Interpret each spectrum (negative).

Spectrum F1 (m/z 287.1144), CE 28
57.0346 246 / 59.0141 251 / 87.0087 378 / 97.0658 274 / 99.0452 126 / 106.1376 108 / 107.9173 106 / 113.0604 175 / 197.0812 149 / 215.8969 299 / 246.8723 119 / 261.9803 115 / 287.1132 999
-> Best ion formula, uncertain: C13H19O7-. The spectrum may be mixed. Observed at 74 s.
Peak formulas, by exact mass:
  m/z 287.1132 C13H19O7- (precursor)
  m/z 113.0604 C6H9O2-
  m/z 99.0452 C5H7O2-
  m/z 97.0658 C6H9O-
  m/z 87.0087 C3H3O3-
  m/z 59.0141 C2H3O2-
  m/z 57.0346 C3H5O-

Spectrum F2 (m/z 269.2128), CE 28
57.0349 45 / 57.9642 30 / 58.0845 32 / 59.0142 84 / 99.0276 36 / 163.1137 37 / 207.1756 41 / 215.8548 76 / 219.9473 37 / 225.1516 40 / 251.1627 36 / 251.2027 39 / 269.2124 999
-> Composition C16H29O3-; not identified further. The spectrum may be mixed. Observed at 75 s.

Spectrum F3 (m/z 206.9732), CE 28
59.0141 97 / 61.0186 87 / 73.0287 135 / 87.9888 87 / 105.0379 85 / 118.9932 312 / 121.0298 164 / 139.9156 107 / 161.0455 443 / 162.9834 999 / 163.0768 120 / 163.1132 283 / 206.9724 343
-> Likely inorganic or metal-containing ion. A better scan would help confirm this. The spectrum may be mixed. Observed at 75 s.

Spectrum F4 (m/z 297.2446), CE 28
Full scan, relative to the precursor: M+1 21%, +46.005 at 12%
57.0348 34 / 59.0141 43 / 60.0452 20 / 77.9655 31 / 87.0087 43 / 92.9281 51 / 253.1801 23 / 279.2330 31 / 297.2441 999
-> Best ion formula, uncertain: C18H33O3-. Observed at 75 s.
Peak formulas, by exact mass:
  m/z 297.2441 C18H33O3- (precursor)
  m/z 279.2330 C18H31O2-
  m/z 87.0087 C3H3O3-
  m/z 59.0141 C2H3O2-
  m/z 57.0348 C3H5O-

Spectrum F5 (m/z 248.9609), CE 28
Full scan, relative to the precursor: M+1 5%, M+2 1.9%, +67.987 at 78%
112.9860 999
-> Likely salt cluster ion: C4O4F6Na-. Observed at 75 s.

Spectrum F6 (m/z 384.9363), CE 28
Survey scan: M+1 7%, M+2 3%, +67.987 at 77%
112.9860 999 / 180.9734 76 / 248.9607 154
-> Likely salt cluster ion: C6O6F9Na2-. Observed at 76 s.

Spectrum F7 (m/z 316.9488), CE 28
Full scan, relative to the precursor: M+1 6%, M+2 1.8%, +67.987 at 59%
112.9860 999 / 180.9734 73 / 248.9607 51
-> Likely salt cluster ion: C5HO6F6Na2-. Observed at 76 s.

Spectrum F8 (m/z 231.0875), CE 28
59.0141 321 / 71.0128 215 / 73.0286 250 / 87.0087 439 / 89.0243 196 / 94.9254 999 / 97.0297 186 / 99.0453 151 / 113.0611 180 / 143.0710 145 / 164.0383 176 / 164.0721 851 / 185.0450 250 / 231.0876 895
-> Composition C10H15O6-; not identified further. The spectrum may be mixed. Observed at 83 s.

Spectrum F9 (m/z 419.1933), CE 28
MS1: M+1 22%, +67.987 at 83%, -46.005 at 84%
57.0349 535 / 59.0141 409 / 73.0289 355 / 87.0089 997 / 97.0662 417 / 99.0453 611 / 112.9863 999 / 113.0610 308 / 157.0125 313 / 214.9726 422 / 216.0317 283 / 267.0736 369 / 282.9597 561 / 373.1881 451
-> Best ion formula, uncertain: C19H31O10-. Observed at 83 s.
Peak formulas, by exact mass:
  m/z 373.1881 C18H29O8-
  m/z 113.0610 C6H9O2-
  m/z 99.0453 C5H7O2-
  m/z 97.0662 C6H9O-
  m/z 87.0089 C3H3O3-
  m/z 73.0289 C3H5O2-
  m/z 59.0141 C2H3O2-
  m/z 57.0349 C3H5O-

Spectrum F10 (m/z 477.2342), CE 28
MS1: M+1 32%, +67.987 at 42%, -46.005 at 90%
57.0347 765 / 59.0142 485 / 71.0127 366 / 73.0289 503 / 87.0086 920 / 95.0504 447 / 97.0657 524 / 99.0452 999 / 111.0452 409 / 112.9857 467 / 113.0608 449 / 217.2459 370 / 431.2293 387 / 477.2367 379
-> Best ion formula, uncertain: C22H37O11-. Observed at 84 s.
Peak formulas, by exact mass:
  m/z 477.2367 C22H37O11- (precursor)
  m/z 431.2293 C21H35O9-
  m/z 113.0608 C6H9O2-
  m/z 111.0452 C6H7O2-
  m/z 99.0452 C5H7O2-
  m/z 97.0657 C6H9O-
  m/z 95.0504 C6H7O-
  m/z 87.0086 C3H3O3-
  m/z 73.0289 C3H5O2-
  m/z 59.0142 C2H3O2-
  m/z 57.0347 C3H5O-

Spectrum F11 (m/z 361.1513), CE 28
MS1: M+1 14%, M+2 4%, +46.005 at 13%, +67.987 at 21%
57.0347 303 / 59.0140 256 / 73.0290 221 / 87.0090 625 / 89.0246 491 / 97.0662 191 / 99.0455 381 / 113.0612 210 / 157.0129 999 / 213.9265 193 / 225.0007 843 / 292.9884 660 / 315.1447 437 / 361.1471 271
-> Best ion formula, uncertain: C16H25O9-. This ion alone may not settle the call. Observed at 84 s.
Peak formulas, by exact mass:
  m/z 361.1471 C16H25O9- (precursor)
  m/z 315.1447 C15H23O7-
  m/z 113.0612 C6H9O2-
  m/z 99.0455 C5H7O2-
  m/z 97.0662 C6H9O-
  m/z 89.0246 C3H5O3-
  m/z 87.0090 C3H3O3-
  m/z 73.0290 C3H5O2-
  m/z 59.0140 C2H3O2-
  m/z 57.0347 C3H5O-

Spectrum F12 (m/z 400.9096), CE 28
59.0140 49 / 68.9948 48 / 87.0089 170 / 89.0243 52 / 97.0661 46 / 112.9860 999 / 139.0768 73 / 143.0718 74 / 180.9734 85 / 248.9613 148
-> Likely salt cluster ion: C6H2O8F6Na2K-. The spectrum may be mixed. Observed at 85 s.

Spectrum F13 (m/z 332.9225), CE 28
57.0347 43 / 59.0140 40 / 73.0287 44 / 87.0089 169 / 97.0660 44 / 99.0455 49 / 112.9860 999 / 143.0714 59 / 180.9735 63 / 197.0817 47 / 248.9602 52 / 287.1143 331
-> Likely salt cluster ion: C5H5O10Na3K-. The spectrum may be mixed. Observed at 85 s.

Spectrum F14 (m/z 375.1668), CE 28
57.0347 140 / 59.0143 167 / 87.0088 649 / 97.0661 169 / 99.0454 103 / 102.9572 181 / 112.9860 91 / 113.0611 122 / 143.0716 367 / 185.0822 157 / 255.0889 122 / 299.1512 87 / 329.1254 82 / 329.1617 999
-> Best ion formula, uncertain: C17H27O9-. The spectrum may be mixed. Observed at 85 s.
Peak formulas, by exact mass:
  m/z 329.1617 C16H25O7-
  m/z 329.1254 C15H21O8-
  m/z 299.1512 C15H23O6-
  m/z 185.0822 C9H13O4-
  m/z 143.0716 C7H11O3-
  m/z 113.0611 C6H9O2-
  m/z 99.0454 C5H7O2-
  m/z 97.0661 C6H9O-
  m/z 87.0088 C3H3O3-
  m/z 59.0143 C2H3O2-
  m/z 57.0347 C3H5O-

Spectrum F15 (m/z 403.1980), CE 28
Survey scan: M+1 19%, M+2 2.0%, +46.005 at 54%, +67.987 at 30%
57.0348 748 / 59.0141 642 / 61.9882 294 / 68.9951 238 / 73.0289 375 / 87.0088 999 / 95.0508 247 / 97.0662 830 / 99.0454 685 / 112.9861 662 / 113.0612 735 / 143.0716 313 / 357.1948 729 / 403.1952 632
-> Small ions: 143.0716 C7H11O3-, 113.0612 C6H9O2-, 99.0454 C5H7O2-, 97.0662 C6H9O-, 95.0508 C6H7O-, 87.0088 C3H3O3-, 59.0141 C2H3O2-, 57.0348 C3H5O-. Candidate ion formulas, none certain: C20H27N4O5- (90% of fragment height). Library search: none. Observed at 97 s.

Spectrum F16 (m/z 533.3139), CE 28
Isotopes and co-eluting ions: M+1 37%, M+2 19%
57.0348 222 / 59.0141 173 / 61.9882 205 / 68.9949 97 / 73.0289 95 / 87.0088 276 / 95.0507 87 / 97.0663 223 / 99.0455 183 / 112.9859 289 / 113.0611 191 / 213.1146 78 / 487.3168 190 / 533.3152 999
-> Small ions: 113.0611 C6H9O2-, 99.0455 C5H7O2-, 97.0663 C6H9O-, 95.0507 C6H7O-, 87.0088 C3H3O3-, 59.0141 C2H3O2-, 57.0348 C3H5O-. No formula scored well. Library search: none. Observed at 99 s.

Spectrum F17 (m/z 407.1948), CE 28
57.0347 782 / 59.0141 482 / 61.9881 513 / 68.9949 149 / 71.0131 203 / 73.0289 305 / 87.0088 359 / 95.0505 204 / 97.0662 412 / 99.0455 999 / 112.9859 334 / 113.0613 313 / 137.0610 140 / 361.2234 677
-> Small ions: 113.0613 C6H9O2-, 99.0455 C5H7O2-, 97.0662 C6H9O-, 95.0505 C6H7O-, 87.0088 C3H3O3-, 59.0141 C2H3O2-, 57.0347 C3H5O-. No formula scored well. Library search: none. The spectrum may be mixed. Observed at 100 s.

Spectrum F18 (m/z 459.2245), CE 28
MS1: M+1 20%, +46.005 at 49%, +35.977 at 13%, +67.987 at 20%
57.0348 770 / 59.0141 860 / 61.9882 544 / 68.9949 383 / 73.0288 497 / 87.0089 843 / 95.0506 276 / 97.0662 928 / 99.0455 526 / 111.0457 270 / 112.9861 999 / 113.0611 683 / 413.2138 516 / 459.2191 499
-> Composition C22H35O10-; not identified further. Observed at 101 s.
Peak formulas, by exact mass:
  m/z 459.2191 C22H35O10- (precursor)
  m/z 113.0611 C6H9O2-
  m/z 111.0457 C6H7O2-
  m/z 99.0455 C5H7O2-
  m/z 97.0662 C6H9O-
  m/z 95.0506 C6H7O-
  m/z 87.0089 C3H3O3-
  m/z 73.0288 C3H5O2-
  m/z 59.0141 C2H3O2-
  m/z 57.0348 C3H5O-

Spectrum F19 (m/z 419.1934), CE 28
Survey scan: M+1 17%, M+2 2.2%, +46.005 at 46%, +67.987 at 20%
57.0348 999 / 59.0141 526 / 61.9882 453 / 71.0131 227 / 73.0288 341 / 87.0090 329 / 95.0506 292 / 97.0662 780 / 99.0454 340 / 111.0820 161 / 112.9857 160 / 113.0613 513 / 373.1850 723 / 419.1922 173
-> Best ion formula, uncertain: C19H31O10-. A better scan would help confirm this. Observed at 102 s.
Peak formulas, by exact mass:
  m/z 419.1922 C19H31O10- (precursor)
  m/z 113.0613 C6H9O2-
  m/z 111.0820 C7H11O-
  m/z 99.0454 C5H7O2-
  m/z 97.0662 C6H9O-
  m/z 95.0506 C6H7O-
  m/z 87.0090 C3H3O3-
  m/z 73.0288 C3H5O2-
  m/z 71.0131 C3H3O2-
  m/z 59.0141 C2H3O2-
  m/z 57.0348 C3H5O-

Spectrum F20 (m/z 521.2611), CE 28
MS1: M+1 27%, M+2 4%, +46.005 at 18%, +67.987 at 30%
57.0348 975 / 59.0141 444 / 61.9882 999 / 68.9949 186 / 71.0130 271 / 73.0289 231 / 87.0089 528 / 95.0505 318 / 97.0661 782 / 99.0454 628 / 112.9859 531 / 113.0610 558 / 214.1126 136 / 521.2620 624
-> Best ion formula, uncertain: C24H41O12-. This ion alone may not settle the call. Observed at 102 s.
Peak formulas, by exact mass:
  m/z 521.2620 C24H41O12- (precursor)
  m/z 113.0610 C6H9O2-
  m/z 99.0454 C5H7O2-
  m/z 97.0661 C6H9O-
  m/z 95.0505 C6H7O-
  m/z 87.0089 C3H3O3-
  m/z 73.0289 C3H5O2-
  m/z 71.0130 C3H3O2-
  m/z 59.0141 C2H3O2-
  m/z 57.0348 C3H5O-

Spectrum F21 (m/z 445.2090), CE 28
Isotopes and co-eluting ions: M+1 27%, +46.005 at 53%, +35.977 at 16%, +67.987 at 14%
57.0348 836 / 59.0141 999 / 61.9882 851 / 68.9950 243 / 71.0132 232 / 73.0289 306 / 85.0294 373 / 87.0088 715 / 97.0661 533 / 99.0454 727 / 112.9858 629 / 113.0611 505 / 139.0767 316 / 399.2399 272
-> Small ions: 113.0611 C6H9O2-, 99.0454 C5H7O2-, 97.0661 C6H9O-, 87.0088 C3H3O3-, 85.0294 C4H5O2-, 59.0141 C2H3O2-, 57.0348 C3H5O-. No formula scored well. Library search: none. Observed at 105 s.

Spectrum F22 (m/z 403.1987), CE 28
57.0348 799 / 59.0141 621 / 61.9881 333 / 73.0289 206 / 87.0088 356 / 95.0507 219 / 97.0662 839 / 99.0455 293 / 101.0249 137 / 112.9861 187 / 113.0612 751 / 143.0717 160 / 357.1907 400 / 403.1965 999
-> Best ion formula, uncertain: C19H31O9-. The spectrum may be mixed. Observed at 105 s.
Peak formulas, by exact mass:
  m/z 403.1965 C19H31O9- (precursor)
  m/z 143.0717 C7H11O3-
  m/z 113.0612 C6H9O2-
  m/z 101.0249 C4H5O3-
  m/z 99.0455 C5H7O2-
  m/z 97.0662 C6H9O-
  m/z 95.0507 C6H7O-
  m/z 87.0088 C3H3O3-
  m/z 73.0289 C3H5O2-
  m/z 59.0141 C2H3O2-
  m/z 57.0348 C3H5O-

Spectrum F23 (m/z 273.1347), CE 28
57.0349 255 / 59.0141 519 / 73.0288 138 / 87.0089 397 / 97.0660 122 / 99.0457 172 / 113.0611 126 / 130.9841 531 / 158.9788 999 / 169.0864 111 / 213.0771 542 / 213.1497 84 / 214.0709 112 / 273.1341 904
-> Best ion formula, uncertain: C13H21O6-. The spectrum may be mixed. Observed at 106 s.
Peak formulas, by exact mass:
  m/z 273.1341 C13H21O6- (precursor)
  m/z 213.0771 C10H13O5-
  m/z 169.0864 C9H13O3-
  m/z 113.0611 C6H9O2-
  m/z 99.0457 C5H7O2-
  m/z 97.0660 C6H9O-
  m/z 87.0089 C3H3O3-
  m/z 73.0288 C3H5O2-
  m/z 59.0141 C2H3O2-
  m/z 57.0349 C3H5O-

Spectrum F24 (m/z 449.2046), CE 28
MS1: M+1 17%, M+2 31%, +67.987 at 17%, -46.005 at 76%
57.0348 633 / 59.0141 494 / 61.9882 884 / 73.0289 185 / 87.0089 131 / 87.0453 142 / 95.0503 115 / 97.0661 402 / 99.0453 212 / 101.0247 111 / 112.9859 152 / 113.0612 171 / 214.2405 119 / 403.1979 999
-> Best ion formula, uncertain: C20H33O11-. This ion alone may not settle the call. Observed at 106 s.
Peak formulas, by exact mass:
  m/z 403.1979 C19H31O9-
  m/z 113.0612 C6H9O2-
  m/z 101.0247 C4H5O3-
  m/z 99.0453 C5H7O2-
  m/z 97.0661 C6H9O-
  m/z 95.0503 C6H7O-
  m/z 87.0453 C4H7O2-
  m/z 87.0089 C3H3O3-
  m/z 73.0289 C3H5O2-
  m/z 59.0141 C2H3O2-
  m/z 57.0348 C3H5O-

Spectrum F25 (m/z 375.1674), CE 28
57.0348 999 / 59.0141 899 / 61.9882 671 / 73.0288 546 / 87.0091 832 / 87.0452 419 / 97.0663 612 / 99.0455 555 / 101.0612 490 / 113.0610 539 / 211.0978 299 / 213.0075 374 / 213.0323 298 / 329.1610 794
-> Best ion formula, uncertain: C17H27O9-. The spectrum may be mixed. Observed at 107 s.
Peak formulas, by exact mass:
  m/z 329.1610 C16H25O7-
  m/z 211.0978 C11H15O4-
  m/z 113.0610 C6H9O2-
  m/z 101.0612 C5H9O2-
  m/z 99.0455 C5H7O2-
  m/z 97.0663 C6H9O-
  m/z 87.0452 C4H7O2-
  m/z 87.0091 C3H3O3-
  m/z 73.0288 C3H5O2-
  m/z 59.0141 C2H3O2-
  m/z 57.0348 C3H5O-

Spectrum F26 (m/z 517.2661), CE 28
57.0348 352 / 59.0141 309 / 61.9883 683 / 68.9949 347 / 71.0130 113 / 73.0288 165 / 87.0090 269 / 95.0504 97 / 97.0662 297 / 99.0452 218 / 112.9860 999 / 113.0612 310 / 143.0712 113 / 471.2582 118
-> Best ion formula, uncertain: C25H41O11-. The spectrum may be mixed. Observed at 107 s.

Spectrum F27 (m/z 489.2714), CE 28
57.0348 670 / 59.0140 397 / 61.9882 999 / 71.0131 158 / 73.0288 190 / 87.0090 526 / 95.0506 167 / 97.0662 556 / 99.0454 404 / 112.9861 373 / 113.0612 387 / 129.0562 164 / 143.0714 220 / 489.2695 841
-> Best ion formula, uncertain: C24H41O10-. The spectrum may be mixed. Observed at 109 s.
Peak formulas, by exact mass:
  m/z 489.2695 C24H41O10- (precursor)
  m/z 143.0714 C7H11O3-
  m/z 129.0562 C6H9O3-
  m/z 113.0612 C6H9O2-
  m/z 99.0454 C5H7O2-
  m/z 97.0662 C6H9O-
  m/z 95.0506 C6H7O-
  m/z 87.0090 C3H3O3-
  m/z 73.0288 C3H5O2-
  m/z 71.0131 C3H3O2-
  m/z 59.0140 C2H3O2-
  m/z 57.0348 C3H5O-

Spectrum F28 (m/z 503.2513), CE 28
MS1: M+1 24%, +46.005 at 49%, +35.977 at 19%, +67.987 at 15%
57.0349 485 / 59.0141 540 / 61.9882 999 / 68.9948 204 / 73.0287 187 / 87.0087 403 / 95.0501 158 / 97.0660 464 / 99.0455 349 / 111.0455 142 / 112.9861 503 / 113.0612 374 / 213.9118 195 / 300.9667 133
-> Best ion formula, uncertain: C24H39O11-. This ion alone may not settle the call. Observed at 109 s.
Peak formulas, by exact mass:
  m/z 113.0612 C6H9O2-
  m/z 111.0455 C6H7O2-
  m/z 99.0455 C5H7O2-
  m/z 97.0660 C6H9O-
  m/z 95.0501 C6H7O-
  m/z 87.0087 C3H3O3-
  m/z 73.0287 C3H5O2-
  m/z 59.0141 C2H3O2-
  m/z 57.0349 C3H5O-

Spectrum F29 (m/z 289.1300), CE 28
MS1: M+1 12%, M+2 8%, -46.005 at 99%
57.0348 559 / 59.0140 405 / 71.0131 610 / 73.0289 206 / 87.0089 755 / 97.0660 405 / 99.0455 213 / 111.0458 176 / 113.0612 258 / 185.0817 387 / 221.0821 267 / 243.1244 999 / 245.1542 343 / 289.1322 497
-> Best ion formula, uncertain: C13H21O7-. Observed at 110 s.
Peak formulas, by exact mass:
  m/z 289.1322 C13H21O7- (precursor)
  m/z 243.1244 C12H19O5-
  m/z 221.0821 C12H13O4-
  m/z 185.0817 C9H13O4-
  m/z 113.0612 C6H9O2-
  m/z 111.0458 C6H7O2-
  m/z 99.0455 C5H7O2-
  m/z 97.0660 C6H9O-
  m/z 87.0089 C3H3O3-
  m/z 73.0289 C3H5O2-
  m/z 71.0131 C3H3O2-
  m/z 59.0140 C2H3O2-
  m/z 57.0348 C3H5O-

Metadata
Species: Mus musculus
MS platform: Thermo Q Exactive HF hybrid Orbitrap
Preparation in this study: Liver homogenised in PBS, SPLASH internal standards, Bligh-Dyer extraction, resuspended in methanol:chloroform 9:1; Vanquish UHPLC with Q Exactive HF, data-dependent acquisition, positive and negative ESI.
Material: liver
Medium: standard chow diet
Title: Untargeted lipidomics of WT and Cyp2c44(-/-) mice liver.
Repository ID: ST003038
